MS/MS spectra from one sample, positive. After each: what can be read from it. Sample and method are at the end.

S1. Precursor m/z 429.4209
strong (over 25%) | 95.086 [C7H11+], 140.143 [C9H18N+], 208.206 [C14H26N+], 276.269 [C19H34N+ loss of C10H19N], 429.420 [precursor]
weak (up to 25%) | 81.070 [C6H9+], 109.101 [C8H13+], 123.117 [C9H15+], 135.117 [C10H15+], 149.133 [C11H17+]
ID: [M+H]+ of C29H52N2; a weak lead is CC(C)=CCNCCCCN(CC=C(C)C)CC1C(C)=CCC2C(C)(C)CCCC12C or something close to it. Eluted at 8.9 min.
Candidates for C29H52N2 [M+H]+, with the chance of each: CC(C)=CCNCCCCN(CC=C(C)C)CC1C(C)=CCC2C(C)(C)CCCC12C: 0.19; CC(C)=CCCC(C)=CCCC(C)=CCNCCCCNCC=C(C)CCC=C(C)C (in silico): 0.10; other: 0.71

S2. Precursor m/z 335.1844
strong (over 25%) | 93.070 [C7H9+], 335.183 [precursor]
weak (up to 25%) | 107.086 [C8H11+], 123.080, 133.101 [C10H13+], 134.104, 151.112 [C10H15O+ loss of C7H13NaO4], 152.115, 179.105, 275.163
ID: Likely formula C17H28O5 ([M+Na]+, ion C17H28NaO5+). This scan alone may not settle the call. Eluted at 8.9 min.

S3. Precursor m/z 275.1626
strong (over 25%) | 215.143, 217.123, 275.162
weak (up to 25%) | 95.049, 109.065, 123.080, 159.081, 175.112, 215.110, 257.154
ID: Low-mass fragments fit 109.065 C7H9O+, 95.049 C6H7O+. Eluted at 8.9 min.

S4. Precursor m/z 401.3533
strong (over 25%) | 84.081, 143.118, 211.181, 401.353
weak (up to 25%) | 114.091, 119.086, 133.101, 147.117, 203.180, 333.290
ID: Tentative formulas, best first: C26H45N2O+, score 0.75. The first would be C26H44N2O as [M+H]+. Assuming C26H45N2O+: peaks explained: 333.290 C21H37N2O+, 211.181 C12H23N2O+, 203.180 C15H23+, 147.117 C11H15+, 143.118 C7H15N2O+, 133.101 C10H13+, 119.086 C9H11+, 114.091 C6H12NO+, 84.081 C5H10N+. Eluted at 8.9 min.

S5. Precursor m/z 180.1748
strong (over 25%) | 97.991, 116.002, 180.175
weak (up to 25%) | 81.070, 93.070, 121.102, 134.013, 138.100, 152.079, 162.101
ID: The ion is C12H22N+. This scan alone may not settle the call. Eluted at 9.2 min.

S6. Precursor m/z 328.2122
strong (over 25%) | 93.070 [C7H9+], 99.044 [C5H7O2+], 111.080 [C7H11O+], 139.039 [C7H7O3+ loss of C10H23NO2], 155.107 [C9H15O2+ loss of C8H15NO3], 181.050, 199.060 [C9H11O5+ loss of C8H19N], 209.117 [C12H17O3+ loss of C5H13NO2]
weak (up to 25%) | 279.159 [C16H23O4+ loss of CH7NO], 293.175 [C17H25O4+ loss of H2O + NH3]
ID: Likely formula C17H26O5 ([M+NH4]+, ion C17H30NO5+). This scan alone may not settle the call. Eluted at 9.2 min.

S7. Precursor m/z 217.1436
strong (over 25%) | 97.101 [C7H13+ loss of C4H8O4], 107.085 [C8H11+ loss of C3H10O4], 125.096 [C8H13O+ loss of C3H8O3], 203.128 [C10H19O4+ loss of CH2]
weak (up to 25%) | 79.054 [C6H7+ loss of C5H14O4], 83.086 [C6H11+ loss of C5H10O4], 93.070 [C7H9+ loss of C4H12O4], 135.080 [C9H11O+ loss of C2H10O3], 153.091 [C9H13O2+ loss of C2H8O2], 157.122 [C9H17O2+ loss of C2H4O2]
ID: Likely Dimethyl azelate, COC(=O)CCCCCCCC(=O)OC (C11H20O4, [M+H]+). Eluted at 9.3 min.
Candidates for C11H20O4 [M+H]+, with the chance of each: Dimethyl azelate, COC(=O)CCCCCCCC(=O)OC: 0.71; 10-Methoxy-10-oxodecanoic acid, COC(=O)CCCCCCCCC(=O)O: 0.04; other: 0.25

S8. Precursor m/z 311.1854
strong (over 25%) | 209.117 [C12H17O3+ loss of C5H10O2], 237.112 [C13H17O4+ loss of C4H10O]
weak (up to 25%) | 111.044 [C6H7O2+], 153.055 [C8H9O3+ loss of C9H18O2], 181.049 [C9H9O4+ loss of C8H18O], 181.122, 191.107 [C12H15O2+ loss of C5H12O3], 255.123 [C13H19O5+ loss of C4H8], 293.175 [C17H25O4+ loss of H2O], 311.185 [precursor]
ID: Ion formula probably C17H27O5+. Eluted at 9.3 min.

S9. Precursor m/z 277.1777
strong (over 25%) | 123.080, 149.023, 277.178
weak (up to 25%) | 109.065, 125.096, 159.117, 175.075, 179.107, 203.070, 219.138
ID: Ion formula probably C15H26NaO3+. Eluted at 9.3 min.

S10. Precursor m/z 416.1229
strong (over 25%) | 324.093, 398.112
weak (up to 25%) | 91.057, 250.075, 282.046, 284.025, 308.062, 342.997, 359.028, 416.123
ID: Precursor loses H2O to 398.112. Tentative formulas, best first: C14H26NO11S+, score 0.09. Eluted at 9.3 min.

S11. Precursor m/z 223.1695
strong (over 25%) | 121.101, 149.023, 177.164 [C13H21+ loss of CH2O2], 205.159 [C14H21O+ loss of H2O], 223.169 [precursor]
weak (up to 25%) | 81.070 [C6H9+ loss of C8H14O2], 95.086 [C7H11+ loss of C7H12O2], 107.086 [C8H11+ loss of C6H12O2], 147.117 [C11H15+ loss of C3H8O2], 165.127 [C11H17O+ loss of C3H6O]
ID: The ion is C14H23O2+. Eluted at 9.4 min.

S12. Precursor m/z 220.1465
strong (over 25%) | 83.086 [C6H11+ loss of C5H12ClNO], 149.133, 220.146 [precursor]
weak (up to 25%) | 81.070 [C6H9+ loss of C5H14ClNO], 93.070 [C7H9+ loss of C4H14ClNO], 97.065 [C6H9O+ loss of C5H14ClN], 107.085 [C8H11+ loss of C3H12ClNO], 111.080 [C7H11O+ loss of C4H12ClN], 167.143, 184.170 [C11H22NO+ loss of HCl]
ID: [M+H]+ of C11H22ClNO; a weak lead is 11-chloroundecanamide, NC(=O)CCCCCCCCCCCl or something close to it. Eluted at 9.4 min.
Candidates for C11H22ClNO [M+H]+, with the chance of each: 11-chloroundecanamide, NC(=O)CCCCCCCCCCCl: 0.53; other: 0.47

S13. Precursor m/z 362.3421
strong (over 25%) | 102.091 [C5H12NO+], 362.342 [precursor]
weak (up to 25%) | 84.081 [C5H10N+], 95.086 [C7H11+], 109.101 [C8H13+], 135.117 [C10H15+], 149.133 [C11H17+], 170.154 [C10H20NO+ loss of C14H24], 292.263 [C19H34NO+ loss of C5H10], 294.279 [C19H36NO+ loss of C5H8]
ID: Likely formula C24H43NO ([M+H]+, ion C24H44NO+). Eluted at 9.6 min.

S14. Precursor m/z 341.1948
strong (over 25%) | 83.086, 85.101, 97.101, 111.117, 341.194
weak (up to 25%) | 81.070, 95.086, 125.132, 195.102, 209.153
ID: Low-mass fragments fit 125.132 C9H17+, 111.117 C8H15+, 97.101 C7H13+, 95.086 C7H11+, 85.101 C6H13+, 83.086 C6H11+, 81.070 C6H9+. Eluted at 9.6 min.

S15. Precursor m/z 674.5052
strong (over 25%) | 117.091 [C6H13O2+], 175.133 [C9H19O3+]
weak (up to 25%) | 93.070 [C7H9+], 97.065 [C6H9O+], 99.044 [C5H7O2+], 99.080 [C6H11O+], 109.065 [C7H9O+], 115.075 [C6H11O2+], 165.091 [C10H13O2+], 233.175 [C12H25O4+]
ID: Tentatively PPG (11), CC(O)COC(C)COC(C)COC(C)COC(C)COC(C)COC(C)COC(C)COC(C)COC(C)COC(C)CO (C33H68O12, [M+NH4]+). Eluted at 9.6 min.
Candidates for C33H68O12 [M+NH4]+, with the chance of each: PPG (11), CC(O)COC(C)COC(C)COC(C)COC(C)COC(C)COC(C)COC(C)COC(C)COC(C)COC(C)CO: 0.67; other: 0.33

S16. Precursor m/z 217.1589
strong (over 25%) | 97.028, 217.158 [precursor]
weak (up to 25%) | 105.070 [C8H9+ loss of C7H12O], 123.044, 133.065 [C9H9O+ loss of C6H12], 133.101 [C10H13+ loss of C5H8O], 161.096 [C11H13O+ loss of C4H8], 173.060, 174.068, 174.104 [C12H14O+•]
ID: The ion is C15H21O+. Eluted at 9.6 min.

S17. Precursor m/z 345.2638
strong (over 25%) | 81.070 [C6H9+], 85.101 [C6H13+], 93.070 [C7H9+], 95.085 [C7H11+], 113.096 [C7H13O+], 121.101, 139.112 [C9H15O+], 277.216 [C18H29O2+ loss of CH8O3], 295.227 [C18H31O3+ loss of CH6O2], 309.242 [C19H33O3+ loss of 2 H2O]
ID: Tentatively the lipid FA 18:1;O3 methyl ester (C19H36O5, [M+H]+). Eluted at 9.6 min.

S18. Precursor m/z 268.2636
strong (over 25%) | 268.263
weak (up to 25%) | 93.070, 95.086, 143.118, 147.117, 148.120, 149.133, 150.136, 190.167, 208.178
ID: Ion formula probably C17H34NO+. Another ion of the same compound would help confirm this. Eluted at 9.7 min.

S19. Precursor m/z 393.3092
strong (over 25%) | 93.070 [C7H9+], 95.049 [C6H7O+], 99.044 [C5H7O2+], 109.065 [C7H9O+], 119.086 [C9H11+], 123.081, 335.304 [C19H40N2NaO+ loss of C2H2O2], 351.057, 357.205, 393.309 [precursor]
ID: [M+Na]+ of C21H42N2O3; a weak lead is Myristamidopropyl betaine, CCCCCCCCCCCCCC(=O)NCCC[N+](C)(C)CC(=O)[O-] or something close to it. Class: Carboxylic acids and derivatives. This scan alone may not settle the call. Eluted at 9.7 min.
Candidates for C21H42N2O3 [M+Na]+, with the chance of each: Myristamidopropyl betaine, CCCCCCCCCCCCCC(=O)NCCC[N+](C)(C)CC(=O)[O-]: 0.69; other: 0.31

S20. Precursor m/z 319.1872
strong (over 25%) | 123.117 [C9H15+ loss of C8H13NaO4], 129.018 [C5H5O4+ loss of C12H23Na], 143.034 [C6H7O4+ loss of C11H21Na], 185.081 [C9H13O4+ loss of C8H15Na], 319.188 [precursor]
weak (up to 25%) | 83.049 [C5H7O+], 84.045, 107.086 [C8H11+], 122.109, 125.096 [C8H13O+ loss of C9H15NaO3]
ID: Ion formula probably C17H28NaO4+. Another ion of the same compound would help confirm this. Eluted at 9.8 min.

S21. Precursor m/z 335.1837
strong (over 25%) | 335.183 [precursor]
weak (up to 25%) | 81.070 [C6H9+], 85.065 [C5H9O+], 93.070 [C7H9+], 95.086 [C7H11+], 107.086 [C8H11+], 109.065 [C7H9O+], 119.086 [C9H11+], 123.081, 317.211
ID: Likely formula C17H28O5 ([M+Na]+, ion C17H28NaO5+). This scan alone may not settle the call. Eluted at 9.8 min.

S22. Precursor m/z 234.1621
strong (over 25%) | 83.086 [C6H11+ loss of C6H14ClNO], 97.101 [C7H13+ loss of C5H12ClNO], 163.148, 234.163 [precursor]
weak (up to 25%) | 81.070 [C6H9+ loss of C6H16ClNO], 95.086 [C7H11+ loss of C5H14ClNO], 100.076 [C5H10NO+ loss of C7H15Cl], 107.086 [C8H11+ loss of C4H14ClNO], 181.159, 198.185 [C12H24NO+ loss of HCl]
ID: Ion formula probably C12H25ClNO+. Eluted at 9.8 min.

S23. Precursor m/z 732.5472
strong (over 25%) | 117.091 [C6H13O2+], 175.133 [C9H19O3+]
weak (up to 25%) | 97.065 [C6H9O+], 99.080 [C6H11O+], 101.096 [C6H13O+], 109.065 [C7H9O+], 115.076 [C6H11O2+], 133.101 [C10H13+], 183.102 [C10H15O3+], 233.175 [C12H25O4+]
ID: Tentatively PPG (12), CC(O)COC(C)COC(C)COC(C)COC(C)COC(C)COC(C)COC(C)COC(C)COC(C)COC(C)COC(C)CO (C36H74O13, [M+NH4]+). Eluted at 9.9 min.
Candidates for C36H74O13 [M+NH4]+, with the chance of each: PPG (12), CC(O)COC(C)COC(C)COC(C)COC(C)COC(C)COC(C)COC(C)COC(C)COC(C)COC(C)COC(C)CO: 0.64; OCCCOCCCOCCCOCCCOCCCOCCCOCCCOCCCOCCCOCCCOCCCOCCCO: 0.05; other: 0.31

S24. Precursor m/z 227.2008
strong (over 25%) | 91.054 [C7H7+ loss of C7H20O2], 109.101 [C8H13+ loss of C6H14O2], 135.117, 144.138, 145.142
weak (up to 25%) | 95.086 [C7H11+ loss of C7H16O2], 107.086 [C8H11+ loss of C6H16O2], 121.101, 123.117 [C9H15+ loss of C5H12O2], 151.148 [C11H19+ loss of C3H8O2]
ID: Likely formula C14H26O2 ([M+H]+, ion C14H27O2+). Eluted at 9.9 min.
Candidates for C14H26O2 [M+H]+, with the chance of each: 14-hydroxytetradec-9-en-2-one, CC(=O)CCCCCCC=CCCCCO: 0.26; other: 0.74

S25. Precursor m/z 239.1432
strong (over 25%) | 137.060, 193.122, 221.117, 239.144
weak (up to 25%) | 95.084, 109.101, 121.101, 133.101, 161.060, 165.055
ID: Ion formula probably C17H19O+. The call may need more than this one scan. Much of the strong signal is not assigned to this ion. Eluted at 9.9 min.

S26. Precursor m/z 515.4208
strong (over 25%) | 84.081 [C5H10N+], 114.091 [C6H12NO+], 143.118 [C7H15N2O+], 211.180 [C12H23N2O+], 403.368 [C26H47N2O+ loss of C6H8O2], 471.431 [C31H55N2O+ loss of CO2]
weak (up to 25%) | 131.118 [C6H15N2O+], 182.154 [C11H20NO+], 279.243 [C17H31N2O+], 515.420 [precursor]
ID: Likely formula C32H54N2O3 ([M+H]+, ion C32H55N2O3+). Eluted at 9.9 min.

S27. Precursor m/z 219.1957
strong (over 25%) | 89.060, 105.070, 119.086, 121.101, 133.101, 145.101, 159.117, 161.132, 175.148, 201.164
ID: Likely formula C12H26O3 ([M+H]+, ion C12H27O3+). Much of the strong signal is not assigned to this ion. Eluted at 10.0 min.

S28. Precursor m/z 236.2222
strong (over 25%) | 89.060, 101.096 [C6H13O+ loss of C6H17NO2], 145.122, 219.195 [C12H27O3+ loss of NH3]
weak (up to 25%) | 83.086 [C6H11+ loss of C6H19NO3], 107.070 [C4H11O3+ loss of C8H19N], 160.120, 163.133 [C8H19O3+ loss of C4H11N], 190.167, 218.162
ID: Likely 1-[2-(2-butoxyethoxy)ethoxy]butane, CCCCOCCOCCOCCCC (C12H26O3, [M+NH4]+). Eluted at 10.0 min.
Candidates for C12H26O3 [M+NH4]+, with the chance of each: 1-[2-(2-butoxyethoxy)ethoxy]butane, CCCCOCCOCCOCCCC: 0.79; other: 0.21

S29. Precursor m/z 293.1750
strong (over 25%) | 181.049 [C9H9O4+ loss of C8H16], 209.117 [C12H17O3+ loss of C5H8O], 237.112 [C13H17O4+ loss of C4H8]
weak (up to 25%) | 111.044 [C6H7O2+ loss of C11H18O2], 153.055 [C8H9O3+ loss of C9H16O], 163.039 [C9H7O3+ loss of C8H18O], 191.107 [C12H15O2+ loss of C5H10O2], 195.101 [C11H15O3+ loss of C6H10O], 219.102 [C13H15O3+ loss of C4H10O], 293.174 [precursor]
ID: Likely formula C17H24O4 ([M+H]+, ion C17H25O4+). Eluted at 10.1 min.

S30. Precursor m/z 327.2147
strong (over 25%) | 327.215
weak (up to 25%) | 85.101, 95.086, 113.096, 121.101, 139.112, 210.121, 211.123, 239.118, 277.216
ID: Low-mass fragments fit 139.112 C9H15O+, 113.096 C7H13O+, 95.086 C7H11+, 85.101 C6H13+. Eluted at 10.1 min.

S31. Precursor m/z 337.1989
strong (over 25%) | 337.200 [precursor]
weak (up to 25%) | 95.086 [C7H11+], 107.085 [C8H11+], 109.065 [C7H9O+], 109.101 [C8H13+], 121.101, 123.080, 137.060 [C8H9O2+], 172.955, 225.074 [C9H14NaO5+ loss of C8H16]
ID: Likely formula C17H30O5 ([M+Na]+, ion C17H30NaO5+). Another ion of the same compound would help confirm this. Eluted at 10.1 min.

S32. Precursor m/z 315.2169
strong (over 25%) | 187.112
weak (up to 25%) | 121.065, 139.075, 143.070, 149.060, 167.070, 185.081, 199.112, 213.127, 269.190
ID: The ion is C17H31O5+. This scan alone may not settle the call. Eluted at 10.1 min.

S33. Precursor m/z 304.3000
strong (over 25%) | 91.054 [C7H7+], 212.237 [C14H30N+ loss of C7H8], 304.300 [precursor]
ID: [M]+ of C21H38N: Benzododecinium, CCCCCCCCCCCC[N+](C)(C)Cc1ccccc1, or an isomer much like it. Eluted at 10.1 min.
Candidates for C21H38N [M]+, with the chance of each: Benzododecinium, CCCCCCCCCCCC[N+](C)(C)Cc1ccccc1: 0.97; other: 0.03

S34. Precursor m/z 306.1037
strong (over 25%) | 91.054 [C7H7+], 92.058, 164.118 [C9H14N3+ loss of C2H7O3PS], 306.104 [precursor]
weak (up to 25%) | 93.061, 108.056 [C5H6N3+ loss of C6H15O3PS], 136.087 [C7H10N3+ loss of C4H11O3PS], 213.241, 214.244, 278.072 [C9H17N3O3PS+ loss of C2H4]
ID: Ion formula probably C11H21N3O3PS+. Eluted at 10.2 min.

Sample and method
Source given for the study: environmental samples
MS platform: Q Exactive
Preparation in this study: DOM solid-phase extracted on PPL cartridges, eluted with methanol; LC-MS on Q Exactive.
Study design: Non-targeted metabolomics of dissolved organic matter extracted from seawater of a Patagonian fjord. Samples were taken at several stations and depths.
This injection: material: seawater dissolved organic matter (PPL extract); setting: water depth 12 m; extract: PPL solid-phase extraction, methanol
Dataset: DOM - Patagonia Fjord
